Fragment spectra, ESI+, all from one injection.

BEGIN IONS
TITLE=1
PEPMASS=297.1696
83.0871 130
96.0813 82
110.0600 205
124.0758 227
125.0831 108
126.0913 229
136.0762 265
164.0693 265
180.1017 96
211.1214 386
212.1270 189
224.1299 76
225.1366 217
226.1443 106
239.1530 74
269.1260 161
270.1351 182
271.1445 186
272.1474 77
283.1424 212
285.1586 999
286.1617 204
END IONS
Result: Low-mass fragments fit 136.0762 C8H10NO+, 126.0913 C7H12NO+, 124.0758 C7H10NO+, 110.0600 C6H8NO+, 96.0813 C6H10N+. RT = 249 s

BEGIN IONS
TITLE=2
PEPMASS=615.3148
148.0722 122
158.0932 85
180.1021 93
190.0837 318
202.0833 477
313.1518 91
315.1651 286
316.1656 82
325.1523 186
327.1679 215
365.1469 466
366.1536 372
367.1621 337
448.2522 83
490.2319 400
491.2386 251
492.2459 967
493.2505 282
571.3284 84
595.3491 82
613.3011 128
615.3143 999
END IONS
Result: Tentatively Urobilinogen, CCC1=C(C)C(Cc2[nH]c(Cc3[nH]c(CC4NC(=O)C(C)=C4CC)c(C)c3CCC(=O)O)c(CCC(=O)O)c2C)NC1=O (C33H44N4O6, [M+Na]+). Estimated probability 0.52. RT = 250 s.
Peak formulas, by exact mass: 158.0932 C9H13NNa+; 180.1021 C10H14NO2+; 190.0837 C9H13NNaO2+; 202.0833 C10H13NNaO2+; 313.1518 C16H22N2NaO3+; 315.1651 C13H23N4O5+; 491.2386 C28H36NaO6+ (loss of C5H8N4); 615.3143 C33H44N4NaO6+ precursor
Candidates for C33H44N4O6 [M+Na]+, with the chance of each: 0.52 Urobilinogen, CCC1=C(C)C(Cc2[nH]c(Cc3[nH]c(CC4NC(=O)C(C)=C4CC)c(C)c3CCC(=O)O)c(CCC(=O)O)c2C)NC1=O; 0.07 CCC1=C(C)C(Cc2[nH]c(Cc3[nH]c(CC4NC(=O)C(CC)=C4C)c(C)c3CCC(=O)O)c(CCC(=O)O)c2C)NC1=O; 0.41 none of these

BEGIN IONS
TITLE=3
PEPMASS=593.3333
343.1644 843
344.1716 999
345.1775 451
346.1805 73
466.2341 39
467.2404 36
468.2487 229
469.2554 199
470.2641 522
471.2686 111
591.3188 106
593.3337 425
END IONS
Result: C33H45N4O6+; most likely C33H44N4O6 as [M+H]+. No structure assigned. Likely class: Tetrapyrroles and derivatives. Estimated probability 0.88. RT = 253 s.
Peak formulas, by exact mass: 343.1644 C19H23N2O4+; 344.1716 C19H24N2O4+•; 468.2487 C26H34N3O5+ (loss of C7H11NO); 470.2641 C26H36N3O5+ (loss of C7H9NO); 593.3337 C33H45N4O6+ precursor
Candidates for C33H44N4O6 [M+H]+, with the chance of each: 0.12 CCC1=C(C)C(=O)NC1CC1=NC(=Cc2[nH]c(CC3NC(=O)C(CC)C3C)c(C)c2CCC(=O)O)C(CCC(=O)O)=C1C (in silico); 0.04 CCC=C(C)C(Cc1[nH]c(C=C2N=C(CC3NC(=O)C(C)=C3CC)C(C)=C2CCC(=O)O)c(CCC(=O)O)c1C)NC=O; 0.84 none of these

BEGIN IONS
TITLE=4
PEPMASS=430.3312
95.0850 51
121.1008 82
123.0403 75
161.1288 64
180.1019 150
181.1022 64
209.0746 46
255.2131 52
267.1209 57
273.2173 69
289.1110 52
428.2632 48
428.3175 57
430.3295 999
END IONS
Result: Ion formula probably C27H44NO3+. RT = 260 s

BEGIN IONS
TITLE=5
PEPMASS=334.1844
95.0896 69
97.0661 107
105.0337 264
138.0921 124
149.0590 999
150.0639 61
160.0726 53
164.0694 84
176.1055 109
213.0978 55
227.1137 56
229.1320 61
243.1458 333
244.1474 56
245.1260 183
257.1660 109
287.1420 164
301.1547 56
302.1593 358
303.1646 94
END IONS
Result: Ion formula probably C18H25N2O4+. The selected precursor is its M+1 isotope peak. Estimated probability 0.51. RT = 260 s

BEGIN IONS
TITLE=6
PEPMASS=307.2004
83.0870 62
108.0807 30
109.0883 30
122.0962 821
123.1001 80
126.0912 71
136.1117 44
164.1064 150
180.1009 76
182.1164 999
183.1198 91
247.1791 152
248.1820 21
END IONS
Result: Ion formula probably C17H27N2O3+. Estimated probability 0.51. RT = 265 s.
Peak formulas, by exact mass: 122.0962 C8H12N+ (loss of C9H15NO3); 126.0912 C7H12NO+ (loss of C10H15NO2); 136.1117 C9H14N+ (loss of C8H13NO3); 164.1064 C10H14NO+ (loss of C7H13NO2); 180.1009 C10H14NO2+ (loss of C7H13NO); 182.1164 C10H16NO2+ (loss of C7H11NO); 247.1791 C15H23N2O+ (loss of C2H4O2)

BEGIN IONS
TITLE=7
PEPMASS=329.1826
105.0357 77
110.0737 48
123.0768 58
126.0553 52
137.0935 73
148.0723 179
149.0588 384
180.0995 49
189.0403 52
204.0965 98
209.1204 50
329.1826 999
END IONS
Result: Ion formula probably C17H26N2NaO3+. A better scan would help confirm this. Estimated probability 0.81. RT = 265 s.
Peak formulas, by exact mass: 126.0553 C6H8NO2+; 137.0935 C7H14NaO+ (loss of C10H12N2O2); 148.0723 C7H11NNaO+ (loss of C10H15NO2); 149.0588 C9H9O2+ (loss of C8H17N2NaO); 180.0995 C8H15NNaO2+ (loss of C9H11NO); 209.1204 C15H15N+•; 329.1826 C17H26N2NaO3+ precursor

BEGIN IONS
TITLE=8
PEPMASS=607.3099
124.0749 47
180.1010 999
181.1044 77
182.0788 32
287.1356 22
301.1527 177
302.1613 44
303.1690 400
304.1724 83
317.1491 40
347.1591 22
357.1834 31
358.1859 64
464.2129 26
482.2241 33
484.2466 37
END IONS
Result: C33H43N4O7+; most likely C33H42N4O7 as [M+H]+. No structure assigned. Estimated probability 0.88. RT = 266 s.
Peak formulas, by exact mass: 124.0749 C7H10NO+; 180.1010 C10H14NO2+; 301.1527 C17H21N2O3+; 303.1690 C17H23N2O3+; 317.1491 C17H21N2O4+; 358.1859 C17H28NO7+

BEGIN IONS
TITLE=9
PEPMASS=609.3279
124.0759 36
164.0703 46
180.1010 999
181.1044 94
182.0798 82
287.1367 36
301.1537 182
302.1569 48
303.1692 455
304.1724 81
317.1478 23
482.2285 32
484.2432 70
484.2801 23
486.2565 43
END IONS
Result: C33H45N4O7+; most likely C33H44N4O7 as [M+H]+. No structure assigned. Likely class: Tetrapyrroles and derivatives. Estimated probability 0.85. RT = 269 s.
Peak formulas, by exact mass: 164.0703 C9H10NO2+; 180.1010 C10H14NO2+; 182.0798 C9H12NO3+; 301.1537 C17H21N2O3+; 303.1692 C17H23N2O3+; 484.2432 C26H34N3O6+ (loss of C7H11NO); 486.2565 C26H36N3O6+ (loss of C7H9NO)
Candidates for C33H44N4O7 [M+H]+, with the chance of each: 0.30 CCC1=C(C)C(Cc2[nH]c(Cc3[nH]c(CC4NC(=O)C(C)=C4CCO)c(C)c3CCC(=O)O)c(CCC(=O)O)c2C)NC1=O; 0.04 CC=C1C(=O)NC(Cc2[nH]c(Cc3[nH]c(=CC4NC(=O)C(C)C4CC)c(=CO)c3CCC(=O)O)c(CCC(=O)O)c2C)C1C; 0.04 CCC1C(=O)NC(Cc2[nH]c(Cc3[nH]c(C=C4NC(=O)C(C)C4CC)c(C)c3CCC(=O)O)c(CCC(=O)O)c2C)C1=CO; 0.62 none of these

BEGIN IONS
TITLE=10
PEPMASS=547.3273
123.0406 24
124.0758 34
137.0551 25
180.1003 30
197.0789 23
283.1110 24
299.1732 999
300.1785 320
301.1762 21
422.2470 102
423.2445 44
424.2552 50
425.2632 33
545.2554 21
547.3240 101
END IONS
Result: C32H43N4O4+; most likely C32H42N4O4 as [M+H]+. No structure assigned. Estimated probability 0.78. RT = 273 s.
Peak formulas, by exact mass: 299.1732 C18H23N2O2+; 422.2470 C30H32NO+ (loss of C2H11N3O3); 547.3240 C32H43N4O4+ precursor

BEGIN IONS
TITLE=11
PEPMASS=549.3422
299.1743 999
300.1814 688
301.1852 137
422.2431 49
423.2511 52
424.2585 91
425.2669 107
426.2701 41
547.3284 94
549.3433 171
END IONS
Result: C32H45N4O4+; most likely C32H44N4O4 as [M+H]+. No structure assigned. A better scan would help confirm this. Estimated probability 0.87. RT = 274 s.
Peak formulas, by exact mass: 299.1743 C18H23N2O2+; 300.1814 C18H24N2O2+•; 422.2431 C25H32N3O3+ (loss of C7H13NO); 423.2511 C27H35O4+ (loss of C5H10N4); 424.2585 C25H34N3O3+ (loss of C7H11NO); 425.2669 C27H37O4+ (loss of C5H8N4); 549.3433 C32H45N4O4+ precursor

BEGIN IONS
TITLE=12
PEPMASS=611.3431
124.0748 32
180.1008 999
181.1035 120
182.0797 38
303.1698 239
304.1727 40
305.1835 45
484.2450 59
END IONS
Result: C33H47N4O7+; most likely C33H46N4O7 as [M+H]+. No structure assigned. Estimated probability 0.85. RT = 275 s.
Peak formulas, by exact mass: 180.1008 C10H14NO2+; 303.1698 C17H23N2O3+

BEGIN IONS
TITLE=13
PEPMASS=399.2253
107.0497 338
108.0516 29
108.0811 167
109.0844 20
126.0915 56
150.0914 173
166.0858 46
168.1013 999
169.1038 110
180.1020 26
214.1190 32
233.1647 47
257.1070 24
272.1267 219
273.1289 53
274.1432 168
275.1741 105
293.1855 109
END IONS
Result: C23H31N2O4+; most likely C23H30N2O4 as [M+H]+. No structure assigned. Estimated probability 0.84. RT = 275 s.
Peak formulas, by exact mass: 107.0497 C7H7O+; 108.0811 C7H10N+; 126.0915 C7H12NO+; 150.0914 C9H12NO+; 166.0858 C9H12NO2+; 168.1013 C9H14NO2+; 233.1647 C14H21N2O+ (loss of C9H10O3); 272.1267 C16H18NO3+ (loss of C7H13NO); 274.1432 C16H20NO3+ (loss of C7H11NO); 275.1741 C16H23N2O2+ (loss of C7H8O2); 293.1855 C16H25N2O3+ (loss of C7H6O)

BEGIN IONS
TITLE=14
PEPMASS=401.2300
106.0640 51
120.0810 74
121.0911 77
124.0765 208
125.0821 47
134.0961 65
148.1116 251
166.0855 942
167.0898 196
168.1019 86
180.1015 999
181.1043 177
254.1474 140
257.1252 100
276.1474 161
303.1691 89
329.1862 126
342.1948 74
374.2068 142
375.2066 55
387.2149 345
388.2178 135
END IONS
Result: Low-mass fragments fit 148.1116 C10H14N+, 134.0961 C9H12N+, 120.0810 C8H10N+. RT = 285 s

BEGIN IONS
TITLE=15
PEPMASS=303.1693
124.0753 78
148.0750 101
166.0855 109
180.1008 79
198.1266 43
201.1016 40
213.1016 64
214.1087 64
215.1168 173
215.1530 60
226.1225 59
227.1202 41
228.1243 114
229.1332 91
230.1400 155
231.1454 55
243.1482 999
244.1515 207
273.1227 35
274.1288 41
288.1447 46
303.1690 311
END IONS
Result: Tentatively CCC1=C(C)C(=O)NC1=Cc1[nH]c(C)c(CCC(=O)O)c1C or a related isomer (C17H22N2O3, [M+H]+). Estimated probability 0.52. RT = 289 s.
Peak formulas, by exact mass: 124.0753 C7H10NO+ (loss of C10H13NO2); 148.0750 C9H10NO+ (loss of C8H13NO2); 166.0855 C9H12NO2+ (loss of C8H11NO); 180.1008 C10H14NO2+ (loss of C7H9NO); 198.1266 C14H16N+ (loss of C3H7NO3); 213.1016 C13H13N2O+ (loss of C4H10O2); 215.1168 C13H15N2O+ (loss of C4H8O2); 215.1530 C14H19N2+ (loss of C3H4O3); 226.1225 C15H16NO+ (loss of C2H7NO2); 228.1243 C14H16N2O+•; 229.1332 C14H17N2O+ (loss of C3H6O2); 230.1400 C14H18N2O+•; 243.1482 C15H19N2O+ (loss of C2H4O2); 303.1690 C17H23N2O3+ precursor
Candidates for C17H22N2O3 [M+H]+, with the chance of each: 0.20 CCC1=C(C)C(=O)NC1=Cc1[nH]c(C)c(CCC(=O)O)c1C; 0.04 CCC1=C(CC)C(=Cc2[nH]cc(CCC(=O)O)c2C)NC1=O; 0.03 CCC1=C(C)C(=O)NC1=Cc1cc(C)c(CCCC(=O)O)[nH]1; 0.73 none of these

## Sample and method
Source: Homo sapiens
Mass spectrometer: maXis
Preparation in this study: Fecal extracts analysed by C18 reversed-phase UHPLC with positive-mode LC-MS/MS on a Bruker maXis Impact.
Material: feces
Treatment: baseline before ketone supplementation
Time: baseline
Method: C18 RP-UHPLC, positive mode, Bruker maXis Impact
Study: OSU - STAK - Human Fecal Samples - Ketone Supplementation
